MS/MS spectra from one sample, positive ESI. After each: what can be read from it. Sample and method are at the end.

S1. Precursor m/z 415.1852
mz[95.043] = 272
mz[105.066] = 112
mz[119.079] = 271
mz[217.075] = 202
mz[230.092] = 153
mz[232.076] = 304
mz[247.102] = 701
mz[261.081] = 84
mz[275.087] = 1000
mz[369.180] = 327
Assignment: Mass differences fit CH2O2 to 369.180. By mass alone: 119.079 C4H11N2O2+. No formula scored well. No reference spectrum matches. RT 1486 s.

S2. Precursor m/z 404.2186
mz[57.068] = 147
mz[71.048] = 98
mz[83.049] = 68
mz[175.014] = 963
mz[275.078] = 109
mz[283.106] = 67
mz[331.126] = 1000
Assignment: Best ion formula, uncertain: C21H30N3O5+. A better scan would help confirm this. RT 1520 s.
Fragment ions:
57.068 C4H9+
83.049 C5H7O+
331.126 C17H19N2O5+ (loss of C4H11N)

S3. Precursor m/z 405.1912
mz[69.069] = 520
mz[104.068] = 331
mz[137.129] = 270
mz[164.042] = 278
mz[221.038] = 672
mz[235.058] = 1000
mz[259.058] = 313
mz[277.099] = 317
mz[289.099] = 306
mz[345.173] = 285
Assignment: Best ion formula, uncertain: C22H29O7+. A better scan would help confirm this. RT 1499 s.

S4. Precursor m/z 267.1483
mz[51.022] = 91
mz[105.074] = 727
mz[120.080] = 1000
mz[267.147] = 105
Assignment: Best ion formula, uncertain: C17H19N2O+. RT 1370 s.
Fragment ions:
51.022 C4H3+
120.080 C8H10N+
267.147 C17H19N2O+ (precursor)

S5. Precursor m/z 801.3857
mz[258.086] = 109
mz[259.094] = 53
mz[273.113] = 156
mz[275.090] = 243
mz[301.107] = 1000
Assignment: Tentatively Schisandrin B, COc1cc2c(c(OC)c1OC)-c1c(cc3c(c1OC)OCO3)CC(C)C(C)C2 or a related isomer (C23H28O6, [2M+H]+). This ion alone may not settle the call. RT 1533 s.
Fragment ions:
259.094 C15H15O4+
273.113 C16H17O4+
275.090 C15H15O5+
301.107 C17H17O5+

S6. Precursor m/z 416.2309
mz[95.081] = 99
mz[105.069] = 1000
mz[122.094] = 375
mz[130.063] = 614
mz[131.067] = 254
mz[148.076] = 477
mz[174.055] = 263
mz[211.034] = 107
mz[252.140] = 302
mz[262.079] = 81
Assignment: Likely formula C26H29N3O2 ([M+H]+, ion C26H30N3O2+). RT 1511 s.
Possible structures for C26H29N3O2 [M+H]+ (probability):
Molleurea A, O=C(NCCc1ccccc1)NCCc1ccccc1C(=O)NCCc1ccccc1 (44%)
other (56%)
Fragment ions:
105.069 C8H9+
122.094 C3H12N3O2+
130.063 C9H8N+
148.076 C9H10NO+
174.055 C10H8NO2+
252.140 C17H18NO+

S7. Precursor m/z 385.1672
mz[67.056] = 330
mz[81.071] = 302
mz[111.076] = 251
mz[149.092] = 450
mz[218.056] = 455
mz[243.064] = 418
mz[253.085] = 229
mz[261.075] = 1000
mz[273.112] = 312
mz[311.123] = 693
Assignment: By mass alone: 81.071 C6H9+, 67.056 C5H7+. No formula scored well. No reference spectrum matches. RT 1487 s.

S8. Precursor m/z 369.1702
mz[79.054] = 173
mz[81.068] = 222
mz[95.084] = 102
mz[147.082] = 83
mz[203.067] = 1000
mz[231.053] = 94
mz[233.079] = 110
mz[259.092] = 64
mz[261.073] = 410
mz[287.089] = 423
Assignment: Tentative formulas, best first: C14H29N2O7S+ (89% of fragment height). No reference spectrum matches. RT 1416 s.

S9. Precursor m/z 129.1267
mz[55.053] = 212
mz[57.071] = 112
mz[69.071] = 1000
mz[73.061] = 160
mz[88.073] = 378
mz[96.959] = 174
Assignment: Likely formula C8H16O ([M+H]+, ion C8H17O+). A better scan would help confirm this. RT 1483 s.
Fragment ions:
55.053 C4H7+ (loss of C4H10O)
57.071 C4H9+ (loss of C4H8O)
69.071 C5H9+ (loss of C3H8O)

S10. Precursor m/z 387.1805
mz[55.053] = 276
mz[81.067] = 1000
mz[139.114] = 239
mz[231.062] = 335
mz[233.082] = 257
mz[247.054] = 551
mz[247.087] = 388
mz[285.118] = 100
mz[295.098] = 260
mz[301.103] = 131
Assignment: Best ion formula, uncertain: C22H27O6+. A better scan would help confirm this. Some main peaks are unassigned, so the spectrum may be mixed. RT 1466 s.

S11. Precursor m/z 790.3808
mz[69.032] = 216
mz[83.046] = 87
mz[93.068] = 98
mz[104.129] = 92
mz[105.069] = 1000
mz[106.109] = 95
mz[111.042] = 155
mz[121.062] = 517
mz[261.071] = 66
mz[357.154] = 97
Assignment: Likely formula C22H26O6 ([2M+NH4]+, ion C44H56NO12+). This ion alone may not settle the call. RT 1445 s.
Fragment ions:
69.032 C4H5O+
93.068 C7H9+
105.069 C8H9+
111.042 C6H7O2+
357.154 C17H25O8+

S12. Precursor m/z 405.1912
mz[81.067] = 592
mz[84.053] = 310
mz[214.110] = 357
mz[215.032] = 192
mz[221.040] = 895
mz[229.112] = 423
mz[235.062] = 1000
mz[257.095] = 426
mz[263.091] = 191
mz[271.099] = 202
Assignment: Best ion formula, uncertain: C22H29O7+. RT 1497 s.
Possible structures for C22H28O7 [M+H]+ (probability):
CC(=O)OCC(C)c1c(O)c(O)c2c(c1O)C(=O)C(O)=C1C(C)(C)CCCC12C (20%)
other (80%)
Fragment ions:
215.032 C12H7O4+
235.062 C12H11O5+
257.095 C19H13O+
263.091 C14H15O5+
271.099 C16H15O4+

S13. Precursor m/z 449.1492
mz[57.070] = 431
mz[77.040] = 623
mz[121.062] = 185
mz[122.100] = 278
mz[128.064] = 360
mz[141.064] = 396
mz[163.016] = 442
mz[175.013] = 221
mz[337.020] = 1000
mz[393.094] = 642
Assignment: Best ion formula, uncertain: C19H31O8P2+. A better scan would help confirm this. RT 1353 s.
Possible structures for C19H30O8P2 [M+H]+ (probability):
CC(C)(C)c1ccc(OP2(=O)OCC3(COP(=O)(O)OC3)CO2)c(C(C)(C)C)c1 (32%)
other (68%)
Fragment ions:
57.070 C4H9+
77.040 C6H5+
175.013 C6H8O4P+
337.020 C11H15O8P2+

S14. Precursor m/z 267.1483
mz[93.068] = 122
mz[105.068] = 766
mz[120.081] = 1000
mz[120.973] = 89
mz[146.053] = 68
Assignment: Best ion formula, uncertain: C17H19N2O+. A better scan would help confirm this. RT 1371 s.
Fragment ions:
93.068 C7H9+
105.068 C8H9+
120.081 C8H10N+

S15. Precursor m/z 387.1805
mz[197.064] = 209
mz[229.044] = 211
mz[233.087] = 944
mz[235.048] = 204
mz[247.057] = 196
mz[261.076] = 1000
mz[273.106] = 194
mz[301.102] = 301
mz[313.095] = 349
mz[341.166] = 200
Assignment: Best ion formula, uncertain: C22H27O6+. This ion alone may not settle the call. Some main peaks are unassigned, so the spectrum may be mixed. RT 1500 s.

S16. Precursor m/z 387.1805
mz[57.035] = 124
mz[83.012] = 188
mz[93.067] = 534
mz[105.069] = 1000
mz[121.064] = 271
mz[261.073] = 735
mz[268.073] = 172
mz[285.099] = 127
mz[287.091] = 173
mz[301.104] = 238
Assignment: Best ion formula, uncertain: C22H27O6+. RT 1440 s.
Possible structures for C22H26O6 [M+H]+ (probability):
Cc1ccc(C2OC3COC(c4ccc(C)cc4)OC3C(C(O)CO)O2)cc1 (46%)
other (54%)
Fragment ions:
57.035 C3H5O+
83.012 C4H3O2+
105.069 C8H9+
121.064 C8H9O+
261.073 C14H13O5+
287.091 C16H15O5+
301.104 C17H17O5+ (loss of C5H10O)

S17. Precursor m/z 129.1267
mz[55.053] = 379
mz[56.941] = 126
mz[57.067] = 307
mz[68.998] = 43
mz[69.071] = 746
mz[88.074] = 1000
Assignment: The ion is C8H17O+. A better scan would help confirm this. Some main peaks are unassigned, so the spectrum may be mixed. RT 1499 s.

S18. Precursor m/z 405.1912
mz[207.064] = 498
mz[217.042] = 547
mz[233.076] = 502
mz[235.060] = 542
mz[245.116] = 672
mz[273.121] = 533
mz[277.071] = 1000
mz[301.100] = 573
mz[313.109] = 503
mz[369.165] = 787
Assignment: Best ion formula, uncertain: C22H29O7+. This ion alone may not settle the call. Some main peaks are unassigned, so the spectrum may be mixed. RT 1483 s.

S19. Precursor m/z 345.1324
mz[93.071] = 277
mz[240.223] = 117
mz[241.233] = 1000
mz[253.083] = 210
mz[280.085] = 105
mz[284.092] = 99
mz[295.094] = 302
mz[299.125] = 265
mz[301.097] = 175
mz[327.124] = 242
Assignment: Mass differences fit H2O to 327.124, CH2O2 to 299.125. By mass alone: 93.071 C7H9+. No formula scored well. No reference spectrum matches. RT 1427 s.

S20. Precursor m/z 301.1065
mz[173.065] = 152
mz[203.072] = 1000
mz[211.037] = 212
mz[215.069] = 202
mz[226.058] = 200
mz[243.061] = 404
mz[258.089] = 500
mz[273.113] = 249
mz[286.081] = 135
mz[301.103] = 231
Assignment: Likely formula C17H16O5 ([M+H]+, ion C17H17O5+). Some main peaks are unassigned, so the spectrum may be mixed. RT 1527 s.

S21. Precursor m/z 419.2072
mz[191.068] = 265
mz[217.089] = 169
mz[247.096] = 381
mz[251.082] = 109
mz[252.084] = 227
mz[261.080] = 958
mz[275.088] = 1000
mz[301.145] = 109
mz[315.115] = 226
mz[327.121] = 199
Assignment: Tentative formulas, best first: C21H28FN4O4+ (97% of fragment height). If right, neutral C21H27FN4O4, [M+H]+. If C21H28FN4O4+: peaks explained: 315.115 C17H16FN2O3+, 275.088 C19H12FO+, 261.080 C12H10FN4O2+, 251.082 C12H12FN2O3+. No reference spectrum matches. RT 1341 s.

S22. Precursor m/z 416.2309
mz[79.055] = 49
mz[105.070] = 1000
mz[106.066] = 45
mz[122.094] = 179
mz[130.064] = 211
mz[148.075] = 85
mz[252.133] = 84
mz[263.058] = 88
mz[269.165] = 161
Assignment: Likely formula C26H29N3O2 ([M+H]+, ion C26H30N3O2+). A better scan would help confirm this. RT 1509 s.
Possible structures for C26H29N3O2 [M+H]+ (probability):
Molleurea A, O=C(NCCc1ccccc1)NCCc1ccccc1C(=O)NCCc1ccccc1 (27%)
other (73%)
Fragment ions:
79.055 C6H7+
105.070 C8H9+
106.066 C7H8N+
122.094 C3H12N3O2+
130.064 C9H8N+
148.075 C9H10NO+
269.165 C17H21N2O+

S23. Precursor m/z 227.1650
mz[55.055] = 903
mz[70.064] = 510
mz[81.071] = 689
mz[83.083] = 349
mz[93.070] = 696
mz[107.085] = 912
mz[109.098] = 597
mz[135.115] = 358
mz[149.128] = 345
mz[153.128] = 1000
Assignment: By mass alone: 93.070 C7H9+, 81.071 C6H9+, 55.055 C4H7+. No formula scored well. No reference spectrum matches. RT 1517 s.

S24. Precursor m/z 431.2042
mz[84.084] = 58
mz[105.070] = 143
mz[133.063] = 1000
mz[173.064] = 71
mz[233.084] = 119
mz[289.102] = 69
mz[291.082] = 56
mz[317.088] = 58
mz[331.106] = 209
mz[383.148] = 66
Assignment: Best ion formula, uncertain: C24H31O7+. A better scan would help confirm this. RT 1495 s.
Fragment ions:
105.070 C8H9+
133.063 C9H9O+
383.148 C22H23O6+ (loss of C2H8O)

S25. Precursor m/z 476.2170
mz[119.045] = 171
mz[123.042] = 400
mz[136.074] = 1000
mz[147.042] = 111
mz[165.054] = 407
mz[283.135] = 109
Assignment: Tentatively Phe-Phe-Tyr, NC(Cc1ccccc1)C(=O)NC(Cc1ccccc1)C(=O)NC(Cc1ccc(O)cc1)C(=O)O or a related isomer (C27H29N3O5, [M+H]+). RT 1502 s.
Possible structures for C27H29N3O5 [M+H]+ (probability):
Phe-Phe-Tyr, NC(Cc1ccccc1)C(=O)NC(Cc1ccccc1)C(=O)NC(Cc1ccc(O)cc1)C(=O)O (37%)
Tyr-Phe-Phe, NC(Cc1ccc(O)cc1)C(=O)NC(Cc1ccccc1)C(=O)NC(Cc1ccccc1)C(=O)O (13%)
other (50%)
Fragment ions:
119.045 C3H7N2O3+
123.042 C2H7N2O4+
136.074 C8H10NO+
165.054 C9H9O3+

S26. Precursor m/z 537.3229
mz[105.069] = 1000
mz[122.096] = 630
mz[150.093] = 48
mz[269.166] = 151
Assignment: Best ion formula, uncertain: C34H41N4O2+. This ion alone may not settle the call. RT 1357 s.
Fragment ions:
105.069 C8H9+
122.096 C8H12N+
269.166 C17H21N2O+

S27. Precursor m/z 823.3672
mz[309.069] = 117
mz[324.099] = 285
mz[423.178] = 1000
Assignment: Tentatively Schisandrin B, COc1cc2c(c(OC)c1OC)-c1c(cc3c(c1OC)OCO3)CC(C)C(C)C2 (C23H28O6, [2M+Na]+). This ion alone may not settle the call. RT 1527 s.

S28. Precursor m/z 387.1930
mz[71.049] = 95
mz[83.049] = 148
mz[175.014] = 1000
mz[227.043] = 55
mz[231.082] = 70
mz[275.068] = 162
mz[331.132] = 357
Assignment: Best ion formula, uncertain: C21H27N2O5+. RT 1520 s.
Fragment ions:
71.049 C4H7O+
83.049 C5H7O+
227.043 C12H7N2O3+
275.068 C13H11N2O5+

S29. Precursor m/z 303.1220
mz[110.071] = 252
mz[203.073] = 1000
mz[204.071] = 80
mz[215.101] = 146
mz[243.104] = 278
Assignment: The ion is C15H20NaO5+. This ion alone may not settle the call. Some main peaks are unassigned, so the spectrum may be mixed. RT 1435 s.

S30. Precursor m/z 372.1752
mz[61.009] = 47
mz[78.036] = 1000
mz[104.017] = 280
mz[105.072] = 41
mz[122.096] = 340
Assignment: Tentative formulas, best first: C20H26N3O2S+ (95% of fragment height). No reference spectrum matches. RT 1477 s.

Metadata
Organism: Streptomyces sp.
MS platform: 6530A Q-TOF LC/MS
Strain: KL118A
Latitude and longitude as deposited: 18.06 N, 89.48 W
Title: Mexican Actinobacterial Isolates
Keywords: Streptomyces, Nocardia, Natural products
Accession: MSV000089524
